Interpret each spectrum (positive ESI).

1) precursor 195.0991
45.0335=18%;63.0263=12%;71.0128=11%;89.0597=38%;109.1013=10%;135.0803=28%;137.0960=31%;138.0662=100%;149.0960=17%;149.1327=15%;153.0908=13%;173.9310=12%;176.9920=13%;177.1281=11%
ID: Fragments with one fitting formula: 138.0662 C6H8N3O+, 109.1013 C8H13+, 89.0597 C4H9O2+, 71.0128 C3H3O2+, 45.0335 C2H5O+. It comes off at 32 s.

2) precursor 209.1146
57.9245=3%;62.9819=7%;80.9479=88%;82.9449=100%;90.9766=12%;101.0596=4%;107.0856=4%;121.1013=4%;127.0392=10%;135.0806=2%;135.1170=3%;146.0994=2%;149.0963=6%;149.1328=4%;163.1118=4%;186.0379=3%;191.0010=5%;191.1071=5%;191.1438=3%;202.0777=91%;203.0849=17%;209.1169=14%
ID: Ion formula probably C10H18NaO3+. This spectrum alone may not be enough to confirm it. Some main peaks are unassigned, so the spectrum may be mixed. It comes off at 33 s.

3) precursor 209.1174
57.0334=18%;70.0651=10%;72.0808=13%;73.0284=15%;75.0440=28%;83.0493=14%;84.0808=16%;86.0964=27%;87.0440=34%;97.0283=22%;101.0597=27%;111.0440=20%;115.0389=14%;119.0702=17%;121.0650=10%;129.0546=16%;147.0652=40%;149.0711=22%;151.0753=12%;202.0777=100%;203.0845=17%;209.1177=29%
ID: Fragments with one fitting formula: 151.0753 C9H11O2+, 129.0546 C6H9O3+, 121.0650 C8H9O+, 115.0389 C5H7O3+, 111.0440 C6H7O2+, 101.0597 C5H9O2+, 97.0283 C5H5O2+, 87.0440 C4H7O2+, 86.0964 C5H12N+, 84.0808 C5H10N+, 83.0493 C5H7O+, 75.0440 C3H7O2+, 73.0284 C3H5O2+, 72.0808 C4H10N+, 70.0651 C4H8N+, 57.0334 C3H5O+. It comes off at 36 s.

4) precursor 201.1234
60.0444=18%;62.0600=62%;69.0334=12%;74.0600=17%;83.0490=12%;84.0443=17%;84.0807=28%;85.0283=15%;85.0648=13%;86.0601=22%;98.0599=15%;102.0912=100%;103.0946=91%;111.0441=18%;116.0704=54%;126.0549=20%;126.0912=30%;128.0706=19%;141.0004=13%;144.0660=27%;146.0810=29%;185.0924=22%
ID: Ion C9H17N2O3+, likely [M+H]+ of C9H16N2O3; structure open. Estimated probability 0.71. It comes off at 37 s.
Assigned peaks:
  185.0924 C8H13N2O3+ loss of CH4
  146.0810 C6H12NO3+ loss of C3H5N
  144.0660 C6H10NO3+ loss of C3H7N
  128.0706 C6H10NO2+ loss of C3H7NO
  126.0912 C7H12NO+ loss of C2H5NO2
  126.0549 C6H8NO2+ loss of C3H9NO
  116.0704 C5H10NO2+ loss of C4H7NO
  111.0441 C6H7O2+ loss of C3H10N2O
  102.0912 C5H12NO+ loss of C4H5NO2
  98.0599 C5H8NO+ loss of C4H9NO2
  86.0601 C4H8NO+ loss of C5H9NO2
  85.0648 C5H9O+ loss of C4H8N2O2
  85.0283 C4H5O2+ loss of C5H12N2O
  84.0807 C5H10N+ loss of C4H7NO3
  84.0443 C4H6NO+ loss of C5H11NO2
  83.0490 C5H7O+ loss of C4H10N2O2
  74.0600 C3H8NO+ loss of C6H9NO2
  69.0334 C4H5O+ loss of C5H12N2O2
  62.0600 C2H8NO+ loss of C7H9NO2
  60.0444 C2H6NO+ loss of C7H11NO2

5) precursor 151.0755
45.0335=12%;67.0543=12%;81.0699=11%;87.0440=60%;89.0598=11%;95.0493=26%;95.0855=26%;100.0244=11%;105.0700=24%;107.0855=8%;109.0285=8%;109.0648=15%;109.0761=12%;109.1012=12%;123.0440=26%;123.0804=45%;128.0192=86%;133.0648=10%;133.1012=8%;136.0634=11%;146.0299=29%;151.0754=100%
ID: Ion formula C9H11O2+; adduct and structure open. Estimated probability 1.00. It comes off at 37 s.
Assigned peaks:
  151.0754 precursor
  133.0648 C9H9O+ loss of H2O
  123.0440 C7H7O2+ loss of C2H4
  109.0648 C7H9O+ loss of C2H2O
  109.0285 C6H5O2+ loss of C3H6
  107.0855 C8H11+ loss of CO2
  105.0700 C8H9+ loss of CH2O2
  95.0855 C7H11+ loss of C2O2
  95.0493 C6H7O+ loss of C3H4O
  87.0440 C4H7O2+ loss of C5H4
  81.0699 C6H9+ loss of C3H2O2
  67.0543 C5H7+ loss of C4H4O2
  45.0335 C2H5O+ loss of C7H6O

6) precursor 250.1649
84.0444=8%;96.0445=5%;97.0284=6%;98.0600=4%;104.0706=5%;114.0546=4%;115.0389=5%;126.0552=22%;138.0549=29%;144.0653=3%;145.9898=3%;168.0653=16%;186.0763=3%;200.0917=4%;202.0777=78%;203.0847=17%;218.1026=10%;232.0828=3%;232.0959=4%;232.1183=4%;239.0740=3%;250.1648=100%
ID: Fragments with one fitting formula: 104.0706 C4H10NO2+. It comes off at 39 s.

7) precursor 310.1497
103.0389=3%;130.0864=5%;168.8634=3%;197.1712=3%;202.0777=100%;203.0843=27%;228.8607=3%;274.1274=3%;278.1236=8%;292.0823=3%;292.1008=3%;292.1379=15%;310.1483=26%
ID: Losses from the precursor: H2O to 292.1379. Fragments with one fitting formula: 130.0864 C6H12NO2+. It comes off at 39 s.

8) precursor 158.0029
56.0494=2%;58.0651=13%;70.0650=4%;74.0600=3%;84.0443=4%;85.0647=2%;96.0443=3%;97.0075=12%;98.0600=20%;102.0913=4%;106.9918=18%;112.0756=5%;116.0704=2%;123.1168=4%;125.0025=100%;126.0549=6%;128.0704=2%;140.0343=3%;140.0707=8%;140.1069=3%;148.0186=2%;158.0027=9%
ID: No annotation. It comes off at 51 s.

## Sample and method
Listed for the study as a whole: Synechococcus, environmental samples
Instrument: Orbitrap Exploris 480
Study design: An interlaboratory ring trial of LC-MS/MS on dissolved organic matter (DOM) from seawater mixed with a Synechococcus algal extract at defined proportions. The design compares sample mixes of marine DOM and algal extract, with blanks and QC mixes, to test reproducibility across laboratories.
Sample metadata: material: DOM extract with low algal extract (5 ug); method: Pos mode, MS2, Orbitrap Exploris 480, C18
Title: DOM Interlab Ring Trial LCMS - Lab 26
MassIVE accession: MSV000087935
